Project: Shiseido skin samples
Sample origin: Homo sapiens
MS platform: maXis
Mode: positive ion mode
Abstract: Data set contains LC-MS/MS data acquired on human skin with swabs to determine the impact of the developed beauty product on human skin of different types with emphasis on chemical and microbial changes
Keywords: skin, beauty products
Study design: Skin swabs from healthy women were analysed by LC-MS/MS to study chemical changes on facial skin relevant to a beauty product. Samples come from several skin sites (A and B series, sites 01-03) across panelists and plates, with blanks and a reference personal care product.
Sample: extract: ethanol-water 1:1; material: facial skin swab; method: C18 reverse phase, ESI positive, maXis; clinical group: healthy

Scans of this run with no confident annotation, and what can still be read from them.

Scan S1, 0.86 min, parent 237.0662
112.9893:2 115.0093:3 133.0160:3 151.0292:2 171.0310:3 172.0411:2 173.0471:4 191.0588:12[C13H7N2+ (loss of CH2O2)] 207.0546:6[C13H7N2O+ (loss of CH2O)] 209.0692:15[C13H9N2O+ (loss of CO)] 219.0543:48 219.1251:2 220.0572:7 237.0651:100[C14H9N2O2+ precursor]
Annotation: Ion formula probably C14H9N2O2+. A better scan would help confirm this. Estimated probability 0.89.

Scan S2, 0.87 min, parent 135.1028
77.0581:8[C3H9O2+ (loss of C3H6O)] 114.0524:10 115.9674:15 117.0923:100[C6H13O2+ (loss of H2O)] 118.0941:11 131.9762:9 135.1004:61[C6H15O3+ precursor]
Annotation: Ion C6H15O3+, likely [M+H]+ of C6H14O3; structure open. A better scan would help confirm this. Estimated probability 0.92.

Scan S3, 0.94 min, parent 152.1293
96.0343:15 101.0270:2 105.0389:14 114.0448:8 115.0080:9 117.0921:44[C6H13O2+ (loss of H2O + NH3)] 117.1341:3 117.9351:3 125.0546:10 133.0188:9 134.0602:8 135.1018:100[C6H15O3+ (loss of NH3)] 136.1044:7 152.1278:17[C6H18NO3+ precursor]
Annotation: Ion C6H18NO3+, likely [M+NH4]+ of C6H14O3; structure open. A better scan would help confirm this. Estimated probability 0.92.
Ranked candidates for C6H14O3 [M+NH4]+: 1,1'-oxydi-2-propanol, CC(O)COCC(C)O: 12%; 2-(2-Ethoxyethoxy)ethanol, CCOCCOCCO: 9%; other: 79%

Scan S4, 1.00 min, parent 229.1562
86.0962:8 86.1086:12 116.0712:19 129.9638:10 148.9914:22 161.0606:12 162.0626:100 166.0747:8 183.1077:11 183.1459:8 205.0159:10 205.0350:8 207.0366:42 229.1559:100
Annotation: Ion formula probably C11H21N2O3+. A better scan would help confirm this. Much of the strong signal is not assigned to this ion.

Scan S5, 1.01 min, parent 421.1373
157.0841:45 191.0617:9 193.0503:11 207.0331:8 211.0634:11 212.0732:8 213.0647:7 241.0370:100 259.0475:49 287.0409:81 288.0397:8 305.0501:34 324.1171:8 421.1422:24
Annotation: Candidate ion formulas, none certain: C18H21N4O8+ (90% of fragment height).

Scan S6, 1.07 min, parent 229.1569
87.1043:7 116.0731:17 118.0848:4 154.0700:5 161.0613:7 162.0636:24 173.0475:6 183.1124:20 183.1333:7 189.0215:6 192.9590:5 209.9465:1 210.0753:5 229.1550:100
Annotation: The ion is C11H21N2O3+. A better scan would help confirm this.

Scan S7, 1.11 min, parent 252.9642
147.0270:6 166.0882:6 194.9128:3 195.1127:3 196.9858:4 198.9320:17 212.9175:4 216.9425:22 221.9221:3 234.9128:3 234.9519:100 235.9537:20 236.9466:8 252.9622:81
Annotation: Likely inorganic or metal-containing ion. Estimated probability 0.80.

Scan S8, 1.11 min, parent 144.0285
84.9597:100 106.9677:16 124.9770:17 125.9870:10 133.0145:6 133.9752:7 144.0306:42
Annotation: Likely inorganic or metal-containing ion. Estimated probability 0.80.

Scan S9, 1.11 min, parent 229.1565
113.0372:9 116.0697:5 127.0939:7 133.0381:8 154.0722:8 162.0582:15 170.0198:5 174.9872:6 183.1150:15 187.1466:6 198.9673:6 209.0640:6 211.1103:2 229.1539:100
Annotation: The ion is C11H21N2O3+. A better scan would help confirm this.

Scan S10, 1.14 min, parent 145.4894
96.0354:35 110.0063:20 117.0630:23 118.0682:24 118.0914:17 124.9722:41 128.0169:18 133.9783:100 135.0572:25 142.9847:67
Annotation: Likely inorganic or metal-containing ion. A better scan would help confirm this. Estimated probability 0.64.

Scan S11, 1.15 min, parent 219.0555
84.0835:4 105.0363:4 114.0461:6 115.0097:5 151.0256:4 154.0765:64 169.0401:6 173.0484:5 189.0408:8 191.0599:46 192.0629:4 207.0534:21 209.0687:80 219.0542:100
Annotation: Likely calcium adduct ion: CaC7H15O5+. A better scan would help confirm this. Estimated probability 0.90.

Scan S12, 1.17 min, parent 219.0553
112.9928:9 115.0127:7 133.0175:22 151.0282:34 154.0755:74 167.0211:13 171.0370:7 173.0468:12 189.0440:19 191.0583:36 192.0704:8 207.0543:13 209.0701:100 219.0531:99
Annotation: Likely metal adduct ion. Estimated probability 0.59.

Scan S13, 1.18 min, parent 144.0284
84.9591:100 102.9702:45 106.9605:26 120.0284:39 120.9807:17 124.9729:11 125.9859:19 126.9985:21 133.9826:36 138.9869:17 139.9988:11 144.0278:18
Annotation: Likely inorganic or metal-containing ion. Estimated probability 0.80.

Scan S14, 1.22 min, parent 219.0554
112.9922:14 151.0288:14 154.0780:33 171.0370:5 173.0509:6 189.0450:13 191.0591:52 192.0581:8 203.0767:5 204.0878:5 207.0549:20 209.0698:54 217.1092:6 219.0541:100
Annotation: Likely calcium adduct ion: CaC7H15O5+. A better scan would help confirm this. Estimated probability 0.89.

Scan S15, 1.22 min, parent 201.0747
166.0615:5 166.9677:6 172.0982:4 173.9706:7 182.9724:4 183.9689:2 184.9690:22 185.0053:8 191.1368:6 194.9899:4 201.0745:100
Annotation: Likely inorganic or metal-containing ion. A better scan would help confirm this. Estimated probability 0.77.

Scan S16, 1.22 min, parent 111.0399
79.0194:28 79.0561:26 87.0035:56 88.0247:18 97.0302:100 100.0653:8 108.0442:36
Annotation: No confident match or formula.

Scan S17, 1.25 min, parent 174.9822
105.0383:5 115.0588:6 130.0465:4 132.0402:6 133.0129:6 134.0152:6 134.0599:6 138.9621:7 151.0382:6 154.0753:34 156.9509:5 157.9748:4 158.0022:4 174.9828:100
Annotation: Likely inorganic or metal-containing ion. A better scan would help confirm this. Estimated probability 0.71.

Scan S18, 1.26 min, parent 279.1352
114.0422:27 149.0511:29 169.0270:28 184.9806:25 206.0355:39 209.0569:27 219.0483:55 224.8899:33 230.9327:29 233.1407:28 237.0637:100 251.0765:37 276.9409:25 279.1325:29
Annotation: Ion formula probably C14H19N2O4+. A better scan would help confirm this. Much of the strong signal is not assigned to this ion.

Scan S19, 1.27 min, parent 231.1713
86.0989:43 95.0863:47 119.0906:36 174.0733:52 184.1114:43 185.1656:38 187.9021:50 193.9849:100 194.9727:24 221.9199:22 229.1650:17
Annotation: Neutral losses: CH2O2 to 185.1656. Low-mass fragments fit 95.0863 C7H11+.

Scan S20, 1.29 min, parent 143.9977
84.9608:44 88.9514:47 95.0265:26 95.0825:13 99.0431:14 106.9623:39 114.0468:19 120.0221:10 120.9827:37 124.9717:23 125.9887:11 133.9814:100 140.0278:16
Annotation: Likely inorganic or metal-containing ion. Estimated probability 0.80.

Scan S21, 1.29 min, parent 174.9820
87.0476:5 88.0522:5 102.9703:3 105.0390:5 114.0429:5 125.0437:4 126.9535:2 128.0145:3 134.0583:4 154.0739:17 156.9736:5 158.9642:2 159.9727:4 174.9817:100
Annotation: Likely inorganic or metal-containing ion. A better scan would help confirm this. Estimated probability 0.78.

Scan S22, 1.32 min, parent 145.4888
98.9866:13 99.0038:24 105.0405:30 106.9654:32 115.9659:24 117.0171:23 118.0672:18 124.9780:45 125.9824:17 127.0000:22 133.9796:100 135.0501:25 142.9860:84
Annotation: Likely inorganic or metal-containing ion. Estimated probability 0.80.

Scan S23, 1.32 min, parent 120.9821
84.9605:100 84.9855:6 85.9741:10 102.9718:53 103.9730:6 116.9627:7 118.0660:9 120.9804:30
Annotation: Neutral losses: H2O to 102.9718, 2 H2O to 84.9605.

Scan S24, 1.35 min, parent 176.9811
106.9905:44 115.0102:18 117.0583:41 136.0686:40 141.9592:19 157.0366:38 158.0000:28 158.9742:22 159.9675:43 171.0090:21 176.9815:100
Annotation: Likely inorganic or metal-containing ion. A better scan would help confirm this. Estimated probability 0.74.

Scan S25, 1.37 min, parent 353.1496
191.0590:25[C13H7N2+] 207.0494:5 209.0728:13[C13H9N2O+] 219.0545:79 220.0573:7 237.0649:100[C14H9N2O2+] 255.0496:12 256.0444:6 263.0787:12[C16H11N2O2+ (loss of C4H10O2)] 294.9875:5 307.1070:42[C18H15N2O3+ (loss of C2H6O)] 307.1420:29[C19H19N2O2+ (loss of CH2O2)] 308.9062:8 333.0366:6
Annotation: Ion formula probably C20H21N2O4+. Estimated probability 0.71.

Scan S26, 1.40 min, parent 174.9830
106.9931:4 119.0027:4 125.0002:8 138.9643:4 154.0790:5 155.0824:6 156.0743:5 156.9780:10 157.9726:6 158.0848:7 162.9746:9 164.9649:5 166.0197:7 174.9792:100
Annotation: Likely inorganic or metal-containing ion. A better scan would help confirm this. Estimated probability 0.76.

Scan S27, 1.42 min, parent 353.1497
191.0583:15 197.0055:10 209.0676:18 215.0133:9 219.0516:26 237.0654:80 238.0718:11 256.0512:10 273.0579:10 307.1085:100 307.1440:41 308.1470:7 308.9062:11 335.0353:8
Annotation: Likely metal adduct ion. Estimated probability 0.53.

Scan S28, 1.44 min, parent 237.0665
89.0532:2 115.0061:2 117.0906:2 133.0865:2 173.0493:4 191.0585:14[C13H7N2+ (loss of CH2O2)] 192.0655:5 207.0594:3 209.0401:2 209.0699:15[C13H9N2O+ (loss of CO)] 219.0544:45 227.0782:4 230.9275:2 237.0649:100[C14H9N2O2+ precursor]
Annotation: Ion formula probably C14H9N2O2+. A better scan would help confirm this. Estimated probability 0.73.

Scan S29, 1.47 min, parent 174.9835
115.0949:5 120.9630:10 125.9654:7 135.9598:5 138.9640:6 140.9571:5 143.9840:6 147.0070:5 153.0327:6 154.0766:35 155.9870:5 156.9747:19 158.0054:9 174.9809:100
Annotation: Likely inorganic or metal-containing ion. A better scan would help confirm this. Estimated probability 0.78.
